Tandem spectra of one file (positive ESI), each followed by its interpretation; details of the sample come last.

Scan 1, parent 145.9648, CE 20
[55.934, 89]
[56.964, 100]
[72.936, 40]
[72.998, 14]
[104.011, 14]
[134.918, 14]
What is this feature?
Reads as inorganic or metal-containing ion. tR 23.9 min.

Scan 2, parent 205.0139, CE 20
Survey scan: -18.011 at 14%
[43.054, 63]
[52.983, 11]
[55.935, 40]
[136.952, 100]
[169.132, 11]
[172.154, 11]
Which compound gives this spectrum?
Losses from the precursor: C5H8 to 136.952. No formula scored well. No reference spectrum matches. tR 23.9 min.

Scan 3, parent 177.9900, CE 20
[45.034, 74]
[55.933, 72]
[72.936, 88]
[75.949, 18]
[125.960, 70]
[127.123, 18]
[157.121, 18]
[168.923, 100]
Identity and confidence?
Reads as inorganic or metal-containing ion. tR 23.9 min.

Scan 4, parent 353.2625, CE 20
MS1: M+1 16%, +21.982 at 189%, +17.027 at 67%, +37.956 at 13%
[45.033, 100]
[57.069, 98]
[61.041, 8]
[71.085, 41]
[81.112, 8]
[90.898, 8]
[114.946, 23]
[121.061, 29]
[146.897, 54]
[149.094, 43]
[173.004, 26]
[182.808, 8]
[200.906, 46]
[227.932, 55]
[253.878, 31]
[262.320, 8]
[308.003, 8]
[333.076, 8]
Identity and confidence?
By mass alone: 71.085 C5H11+, 57.069 C4H9+, 45.033 C2H5O+. No formula scored well. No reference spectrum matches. tR 23.9 min.

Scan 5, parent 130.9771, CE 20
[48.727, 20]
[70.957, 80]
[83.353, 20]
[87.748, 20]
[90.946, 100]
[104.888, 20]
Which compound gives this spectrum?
Reads as inorganic or metal-containing ion. A better scan would help confirm this. tR 24.0 min.

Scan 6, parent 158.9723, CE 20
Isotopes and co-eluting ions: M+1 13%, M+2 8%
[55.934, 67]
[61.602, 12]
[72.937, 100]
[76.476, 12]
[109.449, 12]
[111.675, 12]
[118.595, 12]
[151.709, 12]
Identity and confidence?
Reads as inorganic or metal-containing ion. A better scan would help confirm this. tR 24.0 min.

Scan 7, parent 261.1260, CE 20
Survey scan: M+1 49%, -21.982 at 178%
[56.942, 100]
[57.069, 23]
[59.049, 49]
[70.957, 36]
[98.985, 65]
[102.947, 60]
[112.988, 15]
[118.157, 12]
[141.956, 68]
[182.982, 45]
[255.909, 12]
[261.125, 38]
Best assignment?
By mass alone: 59.049 C3H7O+, 57.069 C4H9+. No formula scored well. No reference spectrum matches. tR 24.0 min.

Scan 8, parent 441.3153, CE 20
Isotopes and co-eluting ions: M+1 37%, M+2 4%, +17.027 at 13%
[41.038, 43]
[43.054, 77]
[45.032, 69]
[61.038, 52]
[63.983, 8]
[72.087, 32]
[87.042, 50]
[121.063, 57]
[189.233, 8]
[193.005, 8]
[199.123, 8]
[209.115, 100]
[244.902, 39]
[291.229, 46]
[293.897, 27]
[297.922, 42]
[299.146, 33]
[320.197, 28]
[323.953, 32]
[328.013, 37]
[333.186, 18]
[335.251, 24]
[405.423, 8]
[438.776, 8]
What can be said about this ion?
By mass alone: 43.054 C3H7+, 41.038 C3H5+. No formula scored well. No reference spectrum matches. tR 24.0 min.

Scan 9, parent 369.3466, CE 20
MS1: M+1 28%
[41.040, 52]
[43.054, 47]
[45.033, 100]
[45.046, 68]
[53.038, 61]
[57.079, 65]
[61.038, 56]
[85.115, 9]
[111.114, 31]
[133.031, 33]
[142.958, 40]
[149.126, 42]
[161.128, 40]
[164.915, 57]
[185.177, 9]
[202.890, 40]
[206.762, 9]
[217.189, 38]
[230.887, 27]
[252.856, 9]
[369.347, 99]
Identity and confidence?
By mass alone: 53.038 C4H5+, 45.033 C2H5O+, 43.054 C3H7+. No formula scored well. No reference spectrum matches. tR 24.0 min.

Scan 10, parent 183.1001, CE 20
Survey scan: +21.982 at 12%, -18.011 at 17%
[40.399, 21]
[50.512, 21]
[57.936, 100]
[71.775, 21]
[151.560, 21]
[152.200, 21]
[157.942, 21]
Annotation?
Composition C10H15O3+; not identified further. A better scan would help confirm this. Much of the strong signal is not assigned to this ion. tR 24.0 min.

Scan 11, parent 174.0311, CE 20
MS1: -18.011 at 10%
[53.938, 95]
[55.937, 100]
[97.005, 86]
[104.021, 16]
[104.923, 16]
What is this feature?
Reads as inorganic or metal-containing ion. tR 24.0 min.

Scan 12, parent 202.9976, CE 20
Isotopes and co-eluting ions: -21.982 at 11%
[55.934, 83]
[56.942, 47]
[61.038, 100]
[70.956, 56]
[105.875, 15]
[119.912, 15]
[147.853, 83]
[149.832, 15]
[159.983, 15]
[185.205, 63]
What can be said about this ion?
Reads as inorganic or metal-containing ion. tR 24.1 min.

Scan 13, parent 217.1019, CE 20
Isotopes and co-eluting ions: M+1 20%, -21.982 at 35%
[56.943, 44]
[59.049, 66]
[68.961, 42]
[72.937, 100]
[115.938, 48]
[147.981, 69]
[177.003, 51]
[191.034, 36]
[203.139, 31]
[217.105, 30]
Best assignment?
Reads as inorganic or metal-containing ion. A better scan would help confirm this. tR 24.1 min.

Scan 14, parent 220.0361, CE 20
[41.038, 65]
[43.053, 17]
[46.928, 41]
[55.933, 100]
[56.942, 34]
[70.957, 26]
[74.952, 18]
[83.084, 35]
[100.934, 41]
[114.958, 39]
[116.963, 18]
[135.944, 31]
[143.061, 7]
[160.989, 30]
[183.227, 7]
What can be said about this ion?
Reads as inorganic or metal-containing ion. tR 24.1 min.

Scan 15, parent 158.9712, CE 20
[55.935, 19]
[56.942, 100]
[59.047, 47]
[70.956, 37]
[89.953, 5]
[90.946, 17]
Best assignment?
Reads as inorganic or metal-containing ion. tR 24.1 min.

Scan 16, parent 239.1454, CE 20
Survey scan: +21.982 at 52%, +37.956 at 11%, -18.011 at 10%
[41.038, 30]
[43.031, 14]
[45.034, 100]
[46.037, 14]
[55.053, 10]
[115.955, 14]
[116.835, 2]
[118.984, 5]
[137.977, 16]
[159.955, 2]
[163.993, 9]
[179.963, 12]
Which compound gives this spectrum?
By mass alone: 45.034 C2H5O+, 41.038 C3H5+. No formula scored well. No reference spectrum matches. tR 24.1 min.

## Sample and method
Source: Homo sapiens
Instrument: Bruker TIMS tof MS
Run details: extract: FASP residue (concentrate); material: urine; chromatography: Reversed phase; Bruker Intensity Solo 1.8 C18-2 (2.1 × 100 mm 1.8 μm 90 Å)
Data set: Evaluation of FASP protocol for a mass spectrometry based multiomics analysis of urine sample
